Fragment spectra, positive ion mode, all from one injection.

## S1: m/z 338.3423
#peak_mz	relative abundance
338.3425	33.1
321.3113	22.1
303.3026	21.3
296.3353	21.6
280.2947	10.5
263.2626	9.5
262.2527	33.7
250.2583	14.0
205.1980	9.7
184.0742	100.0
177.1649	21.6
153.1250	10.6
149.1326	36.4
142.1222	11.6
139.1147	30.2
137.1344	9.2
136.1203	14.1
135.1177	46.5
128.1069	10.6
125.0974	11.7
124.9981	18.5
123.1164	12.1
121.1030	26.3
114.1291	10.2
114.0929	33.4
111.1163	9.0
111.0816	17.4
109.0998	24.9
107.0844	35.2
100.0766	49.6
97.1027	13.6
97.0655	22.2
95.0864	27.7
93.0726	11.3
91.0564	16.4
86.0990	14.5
Low-mass fragments fit 135.1177 C10H15+, 125.0974 C8H13O+, 114.1291 C7H16N+, 111.1163 C8H15+, 111.0816 C7H11O+, 100.0766 C5H10NO+, 97.0655 C6H9O+, 95.0864 C7H11+. Retention time: 544 s.

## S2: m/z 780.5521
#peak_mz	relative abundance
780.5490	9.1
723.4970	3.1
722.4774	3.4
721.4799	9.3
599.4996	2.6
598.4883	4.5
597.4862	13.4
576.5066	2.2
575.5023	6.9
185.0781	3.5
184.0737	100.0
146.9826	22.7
Tentative composition C42H80NNaO8P+. Retention time: 603 s.
Assigned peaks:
  780.5490: C42H80NNaO8P+ (precursor)
  721.4799: C39H71NaO8P+ (C3H9N lost)
  146.9826: C2H5NaO4P+

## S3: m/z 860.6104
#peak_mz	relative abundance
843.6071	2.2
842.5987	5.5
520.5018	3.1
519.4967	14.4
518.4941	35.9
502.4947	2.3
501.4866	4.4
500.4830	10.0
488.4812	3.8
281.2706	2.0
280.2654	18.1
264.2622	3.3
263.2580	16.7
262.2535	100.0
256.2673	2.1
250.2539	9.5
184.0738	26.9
Tentatively the lipid Hex2Cer 34:2;O2 (C46H85NO13, [M+H]+). Retention time: 535 s.
Assigned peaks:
  842.5987: C46H84NO12+ (H2O lost)
  518.4941: C34H64NO2+
  500.4830: C34H62NO+
  280.2654: C18H34NO+
  262.2535: C18H32N+
  250.2539: C17H32N+
  184.0738: C9H12O4+•

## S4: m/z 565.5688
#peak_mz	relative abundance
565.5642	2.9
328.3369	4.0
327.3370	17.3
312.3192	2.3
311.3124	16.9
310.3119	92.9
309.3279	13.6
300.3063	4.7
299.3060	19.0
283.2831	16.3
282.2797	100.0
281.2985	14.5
[M+H]+ of C36H72N2O2; probably N-[2-(hexadecanoylamino)ethyl]octadecanamide, CCCCCCCCCCCCCCCCCC(=O)NCCNC(=O)CCCCCCCCCCCCCCC or a near isomer. Class: Fatty Acyls. Retention time: 564 s.
Ranked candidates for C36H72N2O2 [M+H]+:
  N-[2-(hexadecanoylamino)ethyl]octadecanamide, CCCCCCCCCCCCCCCCCC(=O)NCCNC(=O)CCCCCCCCCCCCCCC (73%)
  none of these (27%)
Assigned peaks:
  565.5642: C36H73N2O2+ (precursor)
  327.3370: C20H43N2O+
  310.3119: C20H40NO+
  309.3279: C20H41N2+
  299.3060: C18H39N2O+
  282.2797: C18H36NO+

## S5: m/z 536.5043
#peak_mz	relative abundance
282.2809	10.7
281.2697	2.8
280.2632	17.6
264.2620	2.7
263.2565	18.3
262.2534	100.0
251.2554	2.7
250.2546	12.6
Tentatively the lipid Cer 34:2;O2 (C34H65NO3, [M+H]+). Retention time: 601 s.
Assigned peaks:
  282.2809: C18H36NO+
  280.2632: C18H34NO+
  262.2534: C18H32N+
  250.2546: C17H32N+

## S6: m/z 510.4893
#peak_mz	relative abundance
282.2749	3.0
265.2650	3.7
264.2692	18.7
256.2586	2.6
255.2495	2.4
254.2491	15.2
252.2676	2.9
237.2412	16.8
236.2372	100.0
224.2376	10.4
Likely the lipid Cer 32:1;O2 (C32H63NO3, [M+H]+). Retention time: 598 s.
Assigned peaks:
  264.2692: C18H34N+
  254.2491: C16H32NO+
  236.2372: C16H30N+
  224.2376: C15H30N+

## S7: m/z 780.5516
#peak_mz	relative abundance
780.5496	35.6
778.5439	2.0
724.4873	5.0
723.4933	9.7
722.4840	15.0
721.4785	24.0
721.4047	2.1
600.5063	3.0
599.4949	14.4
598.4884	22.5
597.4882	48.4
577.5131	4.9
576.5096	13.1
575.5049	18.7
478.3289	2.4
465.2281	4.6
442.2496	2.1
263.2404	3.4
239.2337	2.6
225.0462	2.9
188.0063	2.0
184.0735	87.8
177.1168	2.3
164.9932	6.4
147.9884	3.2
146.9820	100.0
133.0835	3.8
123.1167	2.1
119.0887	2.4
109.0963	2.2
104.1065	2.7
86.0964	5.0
Ion C42H80NNaO8P+, likely [M+Na]+ of C42H80NO8P; structure open. Class: Glycerophospholipids. Retention time: 632 s.
Assigned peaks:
  723.4933: C39H73NaO8P+ (C3H7N lost)
  722.4840: C39H72NaO8P+•
  721.4785: C39H71NaO8P+ (C3H9N lost)
  164.9932: C2H7NaO5P+
  146.9820: C2H5NaO4P+
  86.0964: C5H12N+

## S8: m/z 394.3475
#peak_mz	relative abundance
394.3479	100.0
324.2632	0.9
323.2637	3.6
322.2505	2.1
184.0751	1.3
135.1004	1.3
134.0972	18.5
Likely DODPA, CC(C)(C)CC(C)(C)c1ccc(Nc2ccc(C(C)(C)CC(C)(C)C)cc2)cc1 (C28H43N, [M+H]+). Class: Benzene and substituted derivatives. Retention time: 578 s.
Ranked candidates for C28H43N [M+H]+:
  DODPA, CC(C)(C)CC(C)(C)c1ccc(Nc2ccc(C(C)(C)CC(C)(C)C)cc2)cc1 (71%)
  CCCCCC(C)(C)c1ccc(Nc2ccc(C(C)(C)CCCCC)cc2)cc1 (12%)
  CCC(C)(C)C(C)(C)c1ccc(Nc2ccc(C(C)(C)C(C)(C)CC)cc2)cc1 (4%)
  none of these (13%)
Assigned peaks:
  394.3479: C28H44N+ (precursor)
  323.2637: C23H33N+•
  134.0972: C9H12N+

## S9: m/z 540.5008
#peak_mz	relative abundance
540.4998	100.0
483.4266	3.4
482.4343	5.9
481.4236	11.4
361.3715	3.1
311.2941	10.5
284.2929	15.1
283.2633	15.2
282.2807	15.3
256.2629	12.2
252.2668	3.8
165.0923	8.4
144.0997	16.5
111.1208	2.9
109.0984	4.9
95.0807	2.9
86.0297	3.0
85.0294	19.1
Low-mass fragments fit 165.0923 C10H13O2+, 85.0294 C4H5O2+. Retention time: 562 s.

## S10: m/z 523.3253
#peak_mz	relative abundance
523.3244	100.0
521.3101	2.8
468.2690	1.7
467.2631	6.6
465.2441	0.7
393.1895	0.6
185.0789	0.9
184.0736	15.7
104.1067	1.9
Mass differences fit C4H8 to 467.2631. Low-mass fragments fit 104.1067 C5H14NO+. Retention time: 499 s.

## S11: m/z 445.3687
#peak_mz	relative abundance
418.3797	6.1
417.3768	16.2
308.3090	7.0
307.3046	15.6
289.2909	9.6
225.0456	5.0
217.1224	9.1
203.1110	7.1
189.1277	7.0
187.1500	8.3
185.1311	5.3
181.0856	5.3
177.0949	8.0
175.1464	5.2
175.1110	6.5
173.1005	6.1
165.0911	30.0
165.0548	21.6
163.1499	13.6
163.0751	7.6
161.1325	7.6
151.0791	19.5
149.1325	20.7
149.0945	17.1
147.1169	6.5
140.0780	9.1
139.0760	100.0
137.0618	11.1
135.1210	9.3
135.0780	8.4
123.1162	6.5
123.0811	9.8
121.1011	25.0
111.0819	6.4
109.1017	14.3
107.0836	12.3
Composition C29H49O3+; not identified further. A better scan would help confirm this. Retention time: 618 s.
Assigned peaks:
  289.2909: C21H37+ (C8H12O3 lost)
  217.1224: C14H17O2+
  189.1277: C13H17O+
  181.0856: C10H13O3+
  175.1110: C12H15O+
  165.0911: C10H13O2+
  165.0548: C9H9O3+
  163.0751: C10H11O2+
  161.1325: C12H17+
  149.1325: C11H17+
  147.1169: C11H15+
  139.0760: C8H11O2+
  123.1162: C9H15+
  123.0811: C8H11O+
  121.1011: C9H13+
  109.1017: C8H13+

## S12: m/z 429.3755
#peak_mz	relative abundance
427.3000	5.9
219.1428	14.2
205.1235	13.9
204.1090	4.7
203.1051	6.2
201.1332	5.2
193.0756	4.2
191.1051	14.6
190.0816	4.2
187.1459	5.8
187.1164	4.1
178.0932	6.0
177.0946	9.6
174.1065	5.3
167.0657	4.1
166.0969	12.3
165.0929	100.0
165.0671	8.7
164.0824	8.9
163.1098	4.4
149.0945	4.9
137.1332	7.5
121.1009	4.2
Composition C29H49O2+; not identified further. A better scan would help confirm this. Some main peaks are unassigned, so the spectrum may be mixed. Retention time: 619 s.

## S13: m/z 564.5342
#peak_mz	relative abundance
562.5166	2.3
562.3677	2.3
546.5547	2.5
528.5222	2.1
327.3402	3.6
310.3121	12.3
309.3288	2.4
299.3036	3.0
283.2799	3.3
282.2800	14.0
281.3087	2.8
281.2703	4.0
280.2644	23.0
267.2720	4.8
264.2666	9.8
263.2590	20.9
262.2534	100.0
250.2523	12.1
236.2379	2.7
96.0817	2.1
Tentatively the lipid Cer 36:2;O2 (C36H69NO3, [M+H]+). Retention time: 631 s.
Assigned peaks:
  310.3121: C20H40NO+
  282.2800: C18H36NO+
  280.2644: C18H34NO+
  262.2534: C18H32N+
  250.2523: C17H32N+

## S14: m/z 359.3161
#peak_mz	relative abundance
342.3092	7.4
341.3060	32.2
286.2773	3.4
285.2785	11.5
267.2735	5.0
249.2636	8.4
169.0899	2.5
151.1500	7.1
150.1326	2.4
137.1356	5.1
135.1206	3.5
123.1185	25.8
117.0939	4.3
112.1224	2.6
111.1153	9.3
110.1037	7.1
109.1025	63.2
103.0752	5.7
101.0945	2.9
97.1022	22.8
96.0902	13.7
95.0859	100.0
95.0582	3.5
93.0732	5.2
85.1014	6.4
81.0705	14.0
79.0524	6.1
Likely the lipid MG 18:0 (C21H42O4, [M+H]+). Retention time: 505 s.
Assigned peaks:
  341.3060: C21H41O3+ (H2O lost)
  285.2785: C18H37O2+ (C3H6O2 lost)
  109.1025: C8H13+
  103.0752: C5H11O2+
  97.1022: C7H13+
  95.0859: C7H11+
  85.1014: C6H13+
  81.0705: C6H9+

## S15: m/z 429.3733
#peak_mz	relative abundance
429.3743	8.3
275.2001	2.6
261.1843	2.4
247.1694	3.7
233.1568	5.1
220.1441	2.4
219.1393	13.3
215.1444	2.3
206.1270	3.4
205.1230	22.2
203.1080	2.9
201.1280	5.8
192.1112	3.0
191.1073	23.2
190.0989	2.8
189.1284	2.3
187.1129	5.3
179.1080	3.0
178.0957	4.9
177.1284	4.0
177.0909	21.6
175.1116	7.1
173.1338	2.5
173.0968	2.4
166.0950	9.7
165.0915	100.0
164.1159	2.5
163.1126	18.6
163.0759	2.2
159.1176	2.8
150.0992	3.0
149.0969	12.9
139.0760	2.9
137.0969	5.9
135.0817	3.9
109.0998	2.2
Ion C29H49O2+, likely [M+H]+ of C29H48O2; structure open. Class: Prenol lipids. Retention time: 583 s.
Ranked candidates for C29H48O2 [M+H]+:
  C=C(C)CCCC(C)CCCC(C)CCCC1(C)CCc2c(C)c(O)c(C)c(C)c2O1 (30%)
  C=C(C)C(CCC(C)CCCC(C)C)CCC1(C)CCc2c(C)c(O)c(C)c(C)c2O1 (3%)
  none of these (67%)
Assigned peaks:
  429.3743: C29H49O2+ (precursor)
  219.1393: C14H19O2+
  205.1230: C13H17O2+
  201.1280: C14H17O+
  191.1073: C12H15O2+
  187.1129: C13H15O+
  177.1284: C12H17O+
  177.0909: C11H13O2+
  175.1116: C12H15O+
  165.0915: C10H13O2+
  163.1126: C11H15O+
  149.0969: C10H13O+
  137.0969: C9H13O+

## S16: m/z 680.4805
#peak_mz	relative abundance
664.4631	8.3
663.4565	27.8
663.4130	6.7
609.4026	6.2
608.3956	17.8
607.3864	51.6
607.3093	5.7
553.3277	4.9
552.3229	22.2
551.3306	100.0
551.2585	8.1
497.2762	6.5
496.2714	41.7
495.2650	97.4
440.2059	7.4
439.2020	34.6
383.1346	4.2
Tentative composition C42H67NO4P+. Retention time: 641 s.
Assigned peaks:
  663.4565: C42H64O4P+ (NH3 lost)
  552.3229: C33H47NO4P+ (C9H20 lost)
  551.3306: C34H48O4P+ (C8H19N lost)
  495.2650: C30H40O4P+ (C12H27N lost)
  439.2020: C26H32O4P+

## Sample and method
Sample origin: Homo sapiens
Mass spectrometer: maXis
This injection: material: plasma
Title: S aureus infection biomarkers
